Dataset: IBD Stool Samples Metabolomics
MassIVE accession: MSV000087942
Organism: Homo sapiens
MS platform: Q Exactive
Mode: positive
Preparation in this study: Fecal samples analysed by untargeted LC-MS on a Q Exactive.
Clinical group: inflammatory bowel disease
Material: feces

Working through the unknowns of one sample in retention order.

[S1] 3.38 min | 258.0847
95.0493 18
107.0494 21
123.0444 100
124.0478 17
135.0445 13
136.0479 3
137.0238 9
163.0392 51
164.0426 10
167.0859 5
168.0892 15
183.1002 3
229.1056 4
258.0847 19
Likely Dihydrodaidzein, O=C1c2ccc(O)cc2OCC1c1ccc(O)cc1 (C15H12O4, [M+H]+). What was isolated is the M+1 isotope of that ion. (p = 0.80)

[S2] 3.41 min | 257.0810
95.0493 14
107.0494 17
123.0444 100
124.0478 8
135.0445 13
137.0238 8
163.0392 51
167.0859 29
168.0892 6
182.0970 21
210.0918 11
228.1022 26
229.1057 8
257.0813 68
Likely Dihydrodaidzein, O=C1c2ccc(O)cc2OCC1c1ccc(O)cc1 (C15H12O4, [M+H]+). (p = 0.82).
Chance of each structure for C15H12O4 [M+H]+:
- Dihydrodaidzein, O=C1c2ccc(O)cc2OCC1c1ccc(O)cc1 82%
- 4,6-dihydroxy-2-(4-hydroxyphenyl)-2,3-dihydroinden-1-one, O=C1c2cc(O)cc(O)c2CC1c1ccc(O)cc1 3%
- none of these 15%
Peak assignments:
- m/z 257.0813 precursor
- m/z 167.0859 C13H11+
- m/z 163.0392 C9H7O3+ (piece *C1COc2cc(O)ccc2C1=O)
- m/z 137.0238 C7H5O3+
- m/z 135.0445 C8H7O2+
- m/z 123.0444 C7H7O2+
- m/z 107.0494 C7H7O+
- m/z 95.0493 C6H7O+ (piece *c1ccc(O)cc1)

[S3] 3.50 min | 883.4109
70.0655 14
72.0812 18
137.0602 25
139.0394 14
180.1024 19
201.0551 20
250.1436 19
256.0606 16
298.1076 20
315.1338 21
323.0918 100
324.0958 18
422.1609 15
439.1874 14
By mass alone: 139.0394 C7H7O3+, 137.0602 C8H9O2+, 72.0812 C4H10N+, 70.0655 C4H8N+. No confident formula. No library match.

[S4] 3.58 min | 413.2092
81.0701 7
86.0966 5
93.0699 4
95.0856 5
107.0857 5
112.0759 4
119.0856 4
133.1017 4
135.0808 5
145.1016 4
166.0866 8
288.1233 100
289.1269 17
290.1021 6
By mass alone: 107.0857 C8H11+, 95.0856 C7H11+, 86.0966 C5H12N+, 81.0701 C6H9+. No confident formula. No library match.

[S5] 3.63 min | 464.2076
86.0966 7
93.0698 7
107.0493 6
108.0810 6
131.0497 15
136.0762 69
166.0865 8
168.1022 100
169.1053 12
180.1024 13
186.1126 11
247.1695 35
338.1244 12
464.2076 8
Candidate ion formulas, none certain: C27H30NO6+ (87% of fragment height); C19H34N3O8S+ (100% of fragment height). If C27H30NO6+: main product ions: 247.1695 C16H23O2+, 186.1126 C9H16NO3+, 180.1024 C10H14NO2+, 168.1022 C9H14NO2+, 166.0865 C9H12NO2+, 136.0762 C8H10NO+, 131.0497 C9H7O+, 108.0810 C7H10N+, 107.0493 C7H7O+, 93.0698 C7H9+, 86.0966 C5H12N+. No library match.

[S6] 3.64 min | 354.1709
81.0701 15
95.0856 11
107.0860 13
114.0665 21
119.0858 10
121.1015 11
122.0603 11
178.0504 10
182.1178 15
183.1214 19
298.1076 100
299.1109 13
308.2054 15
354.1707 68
Neutral losses: C4H8 to 298.1076. Candidate ion formulas, none certain: C21H24NO4+ (78% of fragment height). If C21H24NO4+: main product ions: 298.1076 C17H16NO4+, 182.1178 C10H16NO2+, 178.0504 C9H8NO3+, 122.0603 C7H8NO+, 121.1015 C9H13+, 119.0858 C9H11+, 107.0860 C8H11+, 95.0856 C7H11+, 81.0701 C6H9+. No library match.

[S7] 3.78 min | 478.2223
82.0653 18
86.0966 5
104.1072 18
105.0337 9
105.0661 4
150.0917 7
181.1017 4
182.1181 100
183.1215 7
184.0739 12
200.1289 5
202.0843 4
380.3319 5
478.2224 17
Tentative composition C28H32NO6+. (p = 0.56).
Chance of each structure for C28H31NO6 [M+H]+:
- COC(=O)C1C(OC(=O)C2C(C(=O)O)C(c3ccccc3)C2c2ccccc2)CC2CCC1N2C (in silico) 9%
- COC(=O)C1C(OC(=O)C2C(c3ccccc3)C(C(=O)O)C2c2ccccc2)CC2CCC1N2C (in silico) 3%
- none of these 88%
Peak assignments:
- m/z 478.2224 precursor
- m/z 200.1289 C10H18NO3+
- m/z 184.0739 C9H12O4+•
- m/z 182.1181 C10H16NO2+
- m/z 181.1017 C14H13+
- m/z 150.0917 C9H12NO+
- m/z 105.0337 C7H5O+
- m/z 104.1072 C5H14NO+
- m/z 86.0966 C5H12N+
- m/z 82.0653 C5H8N+

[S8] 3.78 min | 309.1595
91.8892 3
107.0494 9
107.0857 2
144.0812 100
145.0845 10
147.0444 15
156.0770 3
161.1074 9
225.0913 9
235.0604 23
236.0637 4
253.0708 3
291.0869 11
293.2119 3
Likely formula C19H20N2O2 ([M+H]+, ion C19H21N2O2+). (p = 0.70).
Peak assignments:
- m/z 225.0913 C15H13O2+
- m/z 161.1074 C10H13N2+
- m/z 147.0444 C9H7O2+
- m/z 144.0812 C10H10N+
- m/z 107.0494 C7H7O+

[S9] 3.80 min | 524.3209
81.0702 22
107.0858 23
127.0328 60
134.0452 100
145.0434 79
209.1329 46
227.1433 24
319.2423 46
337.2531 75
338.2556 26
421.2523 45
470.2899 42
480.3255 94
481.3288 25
Likely Asp-CA, CC(CCC(=O)NC(CC(=O)O)C(=O)O)C1CCC2C3C(O)CC4CC(O)CCC4(C)C3CC(O)C12C or a close isomer (C28H45NO8, [M+H]+).

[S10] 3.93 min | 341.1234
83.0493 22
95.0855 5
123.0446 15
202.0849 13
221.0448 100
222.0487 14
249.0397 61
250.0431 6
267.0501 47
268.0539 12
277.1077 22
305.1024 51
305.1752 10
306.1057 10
Tentative composition C16H21O8+. (p = 0.85).
Peak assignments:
- m/z 305.1024 C16H17O6+
- m/z 277.1077 C15H17O5+
- m/z 267.0501 C12H11O7+
- m/z 221.0448 C11H9O5+
- m/z 123.0446 C7H7O2+
- m/z 95.0855 C7H11+
- m/z 83.0493 C5H7O+

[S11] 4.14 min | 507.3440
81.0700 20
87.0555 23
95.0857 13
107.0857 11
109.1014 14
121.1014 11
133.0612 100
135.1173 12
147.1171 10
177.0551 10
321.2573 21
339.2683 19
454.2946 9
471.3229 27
Likely Asn-UDCA, CC(CCC(=O)NC(CC(N)=O)C(=O)O)C1CCC2C3C(O)CC4CC(O)CCC4(C)C3CCC12C or a close isomer (C28H46N2O6, [M+H]+). Likely class: Steroids and steroid derivatives. (p = 0.89).
Peak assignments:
- m/z 471.3229 C28H43N2O4+
- m/z 454.2946 C28H40NO4+
- m/z 339.2683 C24H35O+
- m/z 177.0551 C10H9O3+
- m/z 147.1171 C11H15+
- m/z 135.1173 C10H15+
- m/z 133.0612 C4H9N2O3+
- m/z 121.1014 C9H13+
- m/z 109.1014 C8H13+
- m/z 107.0857 C8H11+
- m/z 95.0857 C7H11+
- m/z 87.0555 C3H7N2O+
- m/z 81.0700 C6H9+

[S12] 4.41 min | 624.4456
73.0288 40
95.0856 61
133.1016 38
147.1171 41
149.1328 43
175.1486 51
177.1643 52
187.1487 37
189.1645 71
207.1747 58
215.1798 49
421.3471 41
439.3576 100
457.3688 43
Composition C35H62NO8+; not identified further. (p = 0.99).
Peak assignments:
- m/z 457.3688 C30H49O3+
- m/z 215.1798 C16H23+
- m/z 207.1747 C14H23O+
- m/z 189.1645 C14H21+
- m/z 187.1487 C14H19+
- m/z 177.1643 C13H21+
- m/z 175.1486 C13H19+
- m/z 149.1328 C11H17+
- m/z 147.1171 C11H15+
- m/z 133.1016 C10H13+
- m/z 95.0856 C7H11+
- m/z 73.0288 C3H5O2+

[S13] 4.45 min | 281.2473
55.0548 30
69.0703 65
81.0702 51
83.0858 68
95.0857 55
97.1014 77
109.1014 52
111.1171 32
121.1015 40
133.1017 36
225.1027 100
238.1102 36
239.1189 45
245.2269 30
Composition C18H33O2+; not identified further. (p = 1.00).
Peak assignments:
- m/z 245.2269 C18H29+
- m/z 133.1017 C10H13+
- m/z 121.1015 C9H13+
- m/z 111.1171 C8H15+
- m/z 109.1014 C8H13+
- m/z 97.1014 C7H13+
- m/z 95.0857 C7H11+
- m/z 83.0858 C6H11+
- m/z 81.0702 C6H9+
- m/z 69.0703 C5H9+
- m/z 55.0548 C4H7+

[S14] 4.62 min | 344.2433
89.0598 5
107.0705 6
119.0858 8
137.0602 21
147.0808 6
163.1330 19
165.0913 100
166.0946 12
Likely formula C18H30O5 ([M+NH4]+, ion C18H34NO5+). (p = 0.77).
Peak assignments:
- m/z 165.0913 C10H13O2+
- m/z 163.1330 C8H19O3+
- m/z 147.0808 C10H11O+
- m/z 137.0602 C8H9O2+
- m/z 119.0858 C9H11+
- m/z 107.0705 C4H11O3+

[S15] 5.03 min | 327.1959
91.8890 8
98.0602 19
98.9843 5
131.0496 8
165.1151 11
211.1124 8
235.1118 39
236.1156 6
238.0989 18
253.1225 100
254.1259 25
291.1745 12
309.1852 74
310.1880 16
Likely formula C21H26O3 ([M+H]+, ion C21H27O3+). (p = 0.86).
Peak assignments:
- m/z 309.1852 C21H25O2+
- m/z 291.1745 C21H23O+
- m/z 253.1225 C17H17O2+
- m/z 238.0989 C16H14O2+•
- m/z 211.1124 C15H15O+
- m/z 131.0496 C9H7O+

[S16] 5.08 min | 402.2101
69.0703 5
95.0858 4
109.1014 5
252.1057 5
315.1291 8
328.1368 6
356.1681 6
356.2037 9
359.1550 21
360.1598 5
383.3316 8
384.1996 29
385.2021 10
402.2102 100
Neutral losses: H2O to 384.1996, C2H6O to 356.1681. By mass alone: 109.1014 C8H13+, 95.0858 C7H11+, 69.0703 C5H9+. No confident formula. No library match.

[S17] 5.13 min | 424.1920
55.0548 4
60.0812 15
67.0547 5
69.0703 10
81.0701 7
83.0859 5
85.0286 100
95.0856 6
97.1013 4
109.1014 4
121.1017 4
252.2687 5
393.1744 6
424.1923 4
By mass alone: 95.0856 C7H11+, 85.0286 C4H5O2+, 83.0859 C6H11+, 81.0701 C6H9+, 69.0703 C5H9+, 60.0812 C3H10N+. Possible markers: 85.0286 (the acylcarnitine marker). Candidate ion formulas, none certain: C28H26NO3+ (93% of fragment height). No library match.

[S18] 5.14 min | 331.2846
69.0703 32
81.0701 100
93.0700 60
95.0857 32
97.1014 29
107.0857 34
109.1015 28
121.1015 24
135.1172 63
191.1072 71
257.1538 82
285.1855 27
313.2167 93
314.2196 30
Tentative composition C19H39O4+. (p = 0.80).
Peak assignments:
- m/z 135.1172 C10H15+
- m/z 121.1015 C9H13+
- m/z 109.1015 C8H13+
- m/z 107.0857 C8H11+
- m/z 97.1014 C7H13+
- m/z 95.0857 C7H11+
- m/z 93.0700 C7H9+
- m/z 81.0701 C6H9+
- m/z 69.0703 C5H9+

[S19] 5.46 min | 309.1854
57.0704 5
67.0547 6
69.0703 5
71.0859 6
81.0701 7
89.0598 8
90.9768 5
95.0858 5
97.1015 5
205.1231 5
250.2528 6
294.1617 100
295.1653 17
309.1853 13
Tentative composition C21H25O2+. (p = 0.80).
Peak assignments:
- m/z 309.1853 precursor
- m/z 294.1617 C20H22O2+•
- m/z 205.1231 C13H17O2+
- m/z 97.1015 C7H13+
- m/z 95.0858 C7H11+
- m/z 81.0701 C6H9+
- m/z 71.0859 C5H11+
- m/z 69.0703 C5H9+
- m/z 67.0547 C5H7+
- m/z 57.0704 C4H9+

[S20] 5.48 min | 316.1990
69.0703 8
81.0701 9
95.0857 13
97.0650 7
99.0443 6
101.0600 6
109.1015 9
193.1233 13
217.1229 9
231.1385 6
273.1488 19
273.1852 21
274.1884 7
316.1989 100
Tentative composition C20H27O3+. What was isolated is the M+1 isotope of that ion. (p = 0.84)

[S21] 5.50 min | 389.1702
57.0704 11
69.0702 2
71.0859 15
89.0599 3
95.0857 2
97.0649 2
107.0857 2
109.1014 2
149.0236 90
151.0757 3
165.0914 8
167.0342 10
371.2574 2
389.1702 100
By mass alone: 71.0859 C5H11+, 57.0704 C4H9+. Candidate ion formulas, none certain: C16H31NaO7P+ (91% of fragment height); C20H25N2O6+ (91% of fragment height). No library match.

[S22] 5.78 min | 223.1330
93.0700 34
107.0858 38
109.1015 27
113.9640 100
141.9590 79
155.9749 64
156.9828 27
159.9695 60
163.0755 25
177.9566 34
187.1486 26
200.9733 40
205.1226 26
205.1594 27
Tentative composition C13H19O3+. This ion alone may not settle the call. Much of the strong signal is not assigned to this ion.

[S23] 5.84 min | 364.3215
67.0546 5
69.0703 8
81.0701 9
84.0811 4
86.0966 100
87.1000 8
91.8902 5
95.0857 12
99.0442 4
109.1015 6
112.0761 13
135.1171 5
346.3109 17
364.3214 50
Tentatively the lipid FA 18:2;O amide of piperidine (C23H41NO2, [M+H]+). (p = 0.58).
Peak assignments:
- m/z 364.3214 precursor
- m/z 346.3109 C23H40NO+
- m/z 135.1171 C10H15+
- m/z 112.0761 C6H10NO+
- m/z 109.1015 C8H13+
- m/z 95.0857 C7H11+
- m/z 86.0966 C5H12N+
- m/z 81.0701 C6H9+
- m/z 69.0703 C5H9+
- m/z 67.0546 C5H7+

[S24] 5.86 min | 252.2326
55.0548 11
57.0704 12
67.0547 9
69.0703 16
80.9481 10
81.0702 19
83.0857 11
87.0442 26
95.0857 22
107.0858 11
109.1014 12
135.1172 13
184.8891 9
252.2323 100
Tentative composition C16H30NO+. (p = 0.74).
Peak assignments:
- m/z 252.2323 precursor
- m/z 135.1172 C10H15+
- m/z 109.1014 C8H13+
- m/z 107.0858 C8H11+
- m/z 95.0857 C7H11+
- m/z 83.0857 C6H11+
- m/z 81.0702 C6H9+
- m/z 69.0703 C5H9+
- m/z 67.0547 C5H7+
- m/z 57.0704 C4H9+
- m/z 55.0548 C4H7+

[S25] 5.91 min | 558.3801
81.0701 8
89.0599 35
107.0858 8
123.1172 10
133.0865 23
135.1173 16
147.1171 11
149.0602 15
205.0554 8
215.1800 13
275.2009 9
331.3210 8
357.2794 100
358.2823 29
By mass alone: 147.1171 C11H15+, 135.1173 C10H15+, 133.0865 C6H13O3+, 123.1172 C9H15+, 107.0858 C8H11+, 89.0599 C4H9O2+, 81.0701 C6H9+. Possible markers: 133.0865 (polyethylene glycol unit), 89.0599 (polyethylene glycol unit). No confident formula. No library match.

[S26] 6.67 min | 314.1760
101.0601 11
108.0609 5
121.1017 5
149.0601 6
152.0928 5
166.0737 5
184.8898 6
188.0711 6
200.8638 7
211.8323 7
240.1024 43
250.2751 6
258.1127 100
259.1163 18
Tentative composition C19H24NO3+. (p = 0.68).
Peak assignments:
- m/z 258.1127 C15H16NO3+
- m/z 240.1024 C15H14NO2+
- m/z 188.0711 C11H10NO2+
- m/z 149.0601 C9H9O2+
- m/z 121.1017 C9H13+
- m/z 101.0601 C5H9O2+

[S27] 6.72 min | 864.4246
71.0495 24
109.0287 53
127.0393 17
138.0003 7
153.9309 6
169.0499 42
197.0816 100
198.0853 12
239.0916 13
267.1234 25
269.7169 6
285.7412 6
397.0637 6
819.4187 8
Tentative composition C40H66NO19+. (p = 0.70).
Chance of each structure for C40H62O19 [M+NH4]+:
- Sucrose acetate isobutyrate, CC(=O)OCC1OC(OC2(COC(C)=O)OC(COC(=O)C(C)C)C(OC(=O)C(C)C)C2OC(=O)C(C)C)C(OC(=O)C(C)C)C(OC(=O)C(C)C)C1OC(=O)C(C)C 48%
- CC(=O)OCC1OC(OC2(COC(=O)C(C)C)OC(COC(C)=O)C(OC(=O)C(C)C)C2OC(=O)C(C)C)C(OC(=O)C(C)C)C(OC(=O)C(C)C)C1OC(=O)C(C)C 4%
- none of these 48%
Peak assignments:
- m/z 397.0637 C13H17O14+
- m/z 267.1234 C14H19O5+
- m/z 239.0916 C12H15O5+
- m/z 197.0816 C10H13O4+
- m/z 169.0499 C8H9O4+
- m/z 127.0393 C6H7O3+
- m/z 109.0287 C6H5O2+
- m/z 71.0495 C4H7O+

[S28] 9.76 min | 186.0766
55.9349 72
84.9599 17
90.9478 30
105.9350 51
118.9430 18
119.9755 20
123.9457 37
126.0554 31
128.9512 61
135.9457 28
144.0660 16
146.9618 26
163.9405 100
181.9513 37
Reads as inorganic or metal-containing ion. (p = 0.80)
